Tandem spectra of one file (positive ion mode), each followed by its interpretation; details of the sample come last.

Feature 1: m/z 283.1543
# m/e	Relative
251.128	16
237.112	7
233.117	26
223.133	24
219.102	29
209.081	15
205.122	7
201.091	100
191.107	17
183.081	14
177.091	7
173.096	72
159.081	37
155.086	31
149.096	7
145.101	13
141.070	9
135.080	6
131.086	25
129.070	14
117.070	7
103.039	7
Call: Likely formula C15H22O5 ([M+H]+, ion C15H23O5+). It comes off at 8.5 min.
Annotated peaks: m/z 103.039 C4H7O3+; m/z 117.070 C9H9+; m/z 129.070 C10H9+; m/z 131.086 C10H11+; m/z 135.080 C9H11O+; m/z 141.070 C11H9+; m/z 145.101 C11H13+; m/z 149.096 C10H13O+; m/z 155.086 C12H11+; m/z 173.096 C12H13O+; m/z 177.091 C11H13O2+; m/z 183.081 C13H11O+; m/z 191.107 C12H15O2+; m/z 201.091 C13H13O2+; m/z 205.122 C13H17O2+; m/z 209.081 C11H13O4+; m/z 219.102 C13H15O3+; m/z 223.133 C13H19O3+; m/z 233.117 C14H17O3+; m/z 237.112 C13H17O4+; m/z 251.128 C14H19O4+

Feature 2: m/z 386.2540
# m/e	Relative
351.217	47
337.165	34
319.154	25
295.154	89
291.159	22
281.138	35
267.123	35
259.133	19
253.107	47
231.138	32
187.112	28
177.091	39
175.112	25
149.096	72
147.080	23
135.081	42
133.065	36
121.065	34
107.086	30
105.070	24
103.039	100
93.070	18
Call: Tentative composition C20H36NO6+. It comes off at 8.7 min.
Annotated peaks: m/z 93.070 C7H9+; m/z 103.039 C4H7O3+; m/z 105.070 C8H9+; m/z 107.086 C8H11+; m/z 121.065 C8H9O+; m/z 133.065 C9H9O+; m/z 135.081 C9H11O+; m/z 147.080 C10H11O+; m/z 149.096 C10H13O+; m/z 175.112 C12H15O+; m/z 177.091 C11H13O2+; m/z 187.112 C13H15O+; m/z 291.159 C17H23O4+; m/z 351.217 C20H31O5+

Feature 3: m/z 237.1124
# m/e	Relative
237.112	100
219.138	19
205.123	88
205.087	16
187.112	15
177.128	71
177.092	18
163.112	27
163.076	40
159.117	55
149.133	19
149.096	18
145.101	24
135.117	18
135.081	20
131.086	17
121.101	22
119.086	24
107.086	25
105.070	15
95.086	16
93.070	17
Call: Ion formula C13H17O4+; adduct and structure open. It comes off at 9.0 min.
Annotated peaks: m/z 93.070 C7H9+; m/z 95.086 C7H11+; m/z 105.070 C8H9+; m/z 107.086 C8H11+; m/z 119.086 C9H11+; m/z 121.101 C9H13+; m/z 131.086 C10H11+; m/z 135.081 C9H11O+; m/z 135.117 C10H15+; m/z 145.101 C11H13+; m/z 149.096 C10H13O+; m/z 149.133 C11H17+; m/z 159.117 C12H15+; m/z 163.076 C10H11O2+; m/z 163.112 C11H15O+; m/z 177.092 C11H13O2+; m/z 205.087 C12H13O3+; m/z 237.112 C13H17O4+ (precursor)

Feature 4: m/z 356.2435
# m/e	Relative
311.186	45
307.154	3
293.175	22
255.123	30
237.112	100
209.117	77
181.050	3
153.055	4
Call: Likely formula C19H30O5 ([M+NH4]+, ion C19H34NO5+). It comes off at 9.1 min.
Annotated peaks: m/z 153.055 C8H9O3+; m/z 209.117 C12H17O3+; m/z 255.123 C13H19O5+; m/z 293.175 C17H25O4+; m/z 311.186 C17H27O5+

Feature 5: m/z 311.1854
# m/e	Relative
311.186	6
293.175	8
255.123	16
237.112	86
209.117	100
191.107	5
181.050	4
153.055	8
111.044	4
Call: Tentative composition C17H27O5+. It comes off at 9.2 min.
Annotated peaks: m/z 153.055 C8H9O3+; m/z 181.050 C9H9O4+; m/z 191.107 C12H15O2+; m/z 209.117 C12H17O3+; m/z 237.112 C13H17O4+; m/z 255.123 C13H19O5+; m/z 293.175 C17H25O4+; m/z 311.186 C17H27O5+ (precursor)

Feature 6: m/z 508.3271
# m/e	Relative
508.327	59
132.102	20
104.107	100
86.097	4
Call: [M+H]+ of C28H45NO7; probably CCC=CCC=CCC=CCC=CCC=CCC(=O)OCC(O)COC(OCC[N+](C)(C)C)C(=O)[O-] or a near isomer. It comes off at 9.2 min.
Structure candidates for C28H45NO7 [M+H]+, most likely first: CCC=CCC=CCC=CCC=CCC=CCC(=O)OCC(O)COC(OCC[N+](C)(C)C)C(=O)[O-], p=0.71; none of these, p=0.29
Annotated peaks: m/z 104.107 C5H14NO+; m/z 132.102 C6H14NO2+; m/z 508.327 C28H46NO7+ (precursor)

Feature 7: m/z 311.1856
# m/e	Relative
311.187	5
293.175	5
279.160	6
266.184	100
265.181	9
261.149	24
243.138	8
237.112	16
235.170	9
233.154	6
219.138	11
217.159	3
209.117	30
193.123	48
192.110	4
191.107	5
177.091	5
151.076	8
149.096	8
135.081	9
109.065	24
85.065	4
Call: Likely formula C17H26O5 ([M+H]+, ion C17H27O5+). It comes off at 9.4 min.
Annotated peaks: m/z 85.065 C5H9O+; m/z 109.065 C7H9O+; m/z 135.081 C9H11O+; m/z 149.096 C10H13O+; m/z 151.076 C9H11O2+; m/z 177.091 C11H13O2+; m/z 191.107 C12H15O2+; m/z 193.123 C12H17O2+; m/z 209.117 C12H17O3+; m/z 219.138 C14H19O2+; m/z 233.154 C15H21O2+; m/z 235.170 C15H23O2+; m/z 237.112 C13H17O4+; m/z 243.138 C16H19O2+; m/z 261.149 C16H21O3+; m/z 265.181 C16H25O3+; m/z 279.160 C16H23O4+; m/z 293.175 C17H25O4+; m/z 311.187 C17H27O5+ (precursor)

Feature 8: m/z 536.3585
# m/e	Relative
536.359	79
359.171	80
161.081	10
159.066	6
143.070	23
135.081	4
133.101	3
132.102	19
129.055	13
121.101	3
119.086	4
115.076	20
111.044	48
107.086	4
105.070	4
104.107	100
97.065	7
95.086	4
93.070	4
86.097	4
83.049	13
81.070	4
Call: [M+H]+ of C30H49NO7; probably LDGCC 20:5, CCC=CCC=CCC=CCC=CCC=CCCCC(=O)OCC(O)COC(OCC[N+](C)(C)C)C(=O)[O-] or a near isomer. It comes off at 9.6 min.
Structure candidates for C30H49NO7 [M+H]+, most likely first: LDGCC 20:5, CCC=CCC=CCC=CCC=CCC=CCCCC(=O)OCC(O)COC(OCC[N+](C)(C)C)C(=O)[O-], p=0.22; none of these, p=0.78
Annotated peaks: m/z 83.049 C5H7O+; m/z 86.097 C5H12N+; m/z 93.070 C7H9+; m/z 97.065 C6H9O+; m/z 104.107 C5H14NO+; m/z 107.086 C8H11+; m/z 111.044 C6H7O2+; m/z 115.076 C6H11O2+; m/z 129.055 C6H9O3+; m/z 132.102 C6H14NO2+; m/z 135.081 C9H11O+; m/z 143.070 C7H11O3+; m/z 159.066 C7H11O4+; m/z 161.081 C7H13O4+; m/z 536.359 C30H50NO7+ (precursor)

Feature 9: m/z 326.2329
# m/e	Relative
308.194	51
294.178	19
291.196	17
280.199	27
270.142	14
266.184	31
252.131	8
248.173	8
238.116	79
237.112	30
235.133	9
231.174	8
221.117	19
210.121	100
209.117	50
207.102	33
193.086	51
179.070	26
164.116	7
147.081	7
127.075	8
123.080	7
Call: Likely formula C18H28O4 ([M+NH4]+, ion C18H32NO4+). Some main peaks are unassigned, so the spectrum may be mixed. It comes off at 9.7 min.

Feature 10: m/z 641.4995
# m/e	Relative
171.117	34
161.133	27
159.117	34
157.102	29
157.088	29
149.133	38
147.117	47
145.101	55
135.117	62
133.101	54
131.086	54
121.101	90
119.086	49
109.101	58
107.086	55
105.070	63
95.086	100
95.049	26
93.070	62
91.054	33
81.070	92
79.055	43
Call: Likely formula C37H68O8 ([M+H]+, ion C37H69O8+). It comes off at 9.7 min.
Annotated peaks: m/z 79.055 C6H7+; m/z 81.070 C6H9+; m/z 91.054 C7H7+; m/z 93.070 C7H9+; m/z 95.049 C6H7O+; m/z 95.086 C7H11+; m/z 105.070 C8H9+; m/z 107.086 C8H11+; m/z 109.101 C8H13+; m/z 119.086 C9H11+; m/z 121.101 C9H13+; m/z 131.086 C10H11+; m/z 133.101 C10H13+; m/z 135.117 C10H15+; m/z 145.101 C11H13+; m/z 147.117 C11H15+; m/z 149.133 C11H17+; m/z 157.102 C12H13+; m/z 159.117 C12H15+; m/z 161.133 C12H17+; m/z 171.117 C13H15+

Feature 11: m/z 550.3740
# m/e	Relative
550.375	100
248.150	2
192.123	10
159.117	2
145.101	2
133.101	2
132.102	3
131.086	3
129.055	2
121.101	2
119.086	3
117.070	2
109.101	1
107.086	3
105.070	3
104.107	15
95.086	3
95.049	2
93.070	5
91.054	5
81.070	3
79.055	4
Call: Tentative composition C31H52NO7+. It comes off at 9.7 min.
Annotated peaks: m/z 79.055 C6H7+; m/z 81.070 C6H9+; m/z 91.054 C7H7+; m/z 93.070 C7H9+; m/z 95.049 C6H7O+; m/z 95.086 C7H11+; m/z 104.107 C5H14NO+; m/z 105.070 C8H9+; m/z 107.086 C8H11+; m/z 109.101 C8H13+; m/z 117.070 C9H9+; m/z 119.086 C9H11+; m/z 121.101 C9H13+; m/z 129.055 C6H9O3+; m/z 131.086 C10H11+; m/z 132.102 C6H14NO2+; m/z 133.101 C10H13+; m/z 145.101 C11H13+; m/z 159.117 C12H15+; m/z 192.123 C8H18NO4+; m/z 248.150 C11H22NO5+; m/z 550.375 C31H52NO7+ (precursor)

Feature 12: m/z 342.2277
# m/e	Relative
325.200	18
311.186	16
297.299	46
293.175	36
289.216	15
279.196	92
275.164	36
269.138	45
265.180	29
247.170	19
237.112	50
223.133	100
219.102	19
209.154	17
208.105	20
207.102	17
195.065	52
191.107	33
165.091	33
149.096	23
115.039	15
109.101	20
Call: Likely formula C18H28O5 ([M+NH4]+, ion C18H32NO5+). It comes off at 9.9 min.
Annotated peaks: m/z 109.101 C8H13+; m/z 115.039 C5H7O3+; m/z 149.096 C10H13O+; m/z 165.091 C10H13O2+; m/z 209.154 C13H21O2+; m/z 223.133 C13H19O3+; m/z 247.170 C16H23O2+; m/z 265.180 C16H25O3+; m/z 269.138 C14H21O5+; m/z 275.164 C17H23O3+; m/z 279.196 C17H27O3+; m/z 293.175 C17H25O4+; m/z 311.186 C17H27O5+

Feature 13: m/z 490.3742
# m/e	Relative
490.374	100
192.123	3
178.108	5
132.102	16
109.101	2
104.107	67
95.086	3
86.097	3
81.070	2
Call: [M+H]+ of C26H51NO7; a weak lead is LDGCC 16:0, CCCCCCCCCCCCCCCC(=O)OCC(O)COC(OCC[N+](C)(C)C)C(=O)[O-] or something close to it. It comes off at 9.9 min.
Structure candidates for C26H51NO7 [M+H]+, most likely first: LDGCC 16:0, CCCCCCCCCCCCCCCC(=O)OCC(O)COC(OCC[N+](C)(C)C)C(=O)[O-], p=0.68; none of these, p=0.32
Annotated peaks: m/z 95.086 C7H11+; m/z 104.107 C5H14NO+; m/z 132.102 C6H14NO2+; m/z 178.108 C7H16NO4+; m/z 192.123 C8H18NO4+; m/z 490.374 C26H52NO7+ (precursor)

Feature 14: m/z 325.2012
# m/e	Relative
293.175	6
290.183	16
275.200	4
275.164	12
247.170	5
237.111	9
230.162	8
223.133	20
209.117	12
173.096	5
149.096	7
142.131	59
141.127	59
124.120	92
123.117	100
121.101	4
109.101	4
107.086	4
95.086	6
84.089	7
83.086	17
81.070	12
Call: Likely formula C18H28O5 ([M+H]+, ion C18H29O5+). It comes off at 9.9 min.
Annotated peaks: m/z 81.070 C6H9+; m/z 83.086 C6H11+; m/z 95.086 C7H11+; m/z 107.086 C8H11+; m/z 109.101 C8H13+; m/z 121.101 C9H13+; m/z 123.117 C9H15+; m/z 141.127 C9H17O+; m/z 149.096 C10H13O+; m/z 173.096 C12H13O+; m/z 209.117 C12H17O3+; m/z 223.133 C13H19O3+; m/z 237.111 C13H17O4+; m/z 247.170 C16H23O2+; m/z 275.164 C17H23O3+; m/z 293.175 C17H25O4+

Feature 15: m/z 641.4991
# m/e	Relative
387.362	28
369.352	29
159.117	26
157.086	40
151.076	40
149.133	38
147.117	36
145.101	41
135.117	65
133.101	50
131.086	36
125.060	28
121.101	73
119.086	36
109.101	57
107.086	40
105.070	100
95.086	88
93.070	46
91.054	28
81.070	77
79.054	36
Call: Likely formula C37H68O8 ([M+H]+, ion C37H69O8+). It comes off at 10.0 min.
Annotated peaks: m/z 79.054 C6H7+; m/z 81.070 C6H9+; m/z 91.054 C7H7+; m/z 93.070 C7H9+; m/z 95.086 C7H11+; m/z 105.070 C8H9+; m/z 107.086 C8H11+; m/z 109.101 C8H13+; m/z 119.086 C9H11+; m/z 121.101 C9H13+; m/z 125.060 C7H9O2+; m/z 131.086 C10H11+; m/z 133.101 C10H13+; m/z 135.117 C10H15+; m/z 145.101 C11H13+; m/z 147.117 C11H15+; m/z 149.133 C11H17+; m/z 151.076 C9H11O2+; m/z 157.086 C8H13O3+; m/z 159.117 C12H15+; m/z 387.362 C27H47O+

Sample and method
Source given for the study: Ocean Environmental Samples
MS platform: Q Exactive
Method: Q Exactive LC-MS
Study: 220420 PlumesBlooms EnvMetabOrbi
Accession: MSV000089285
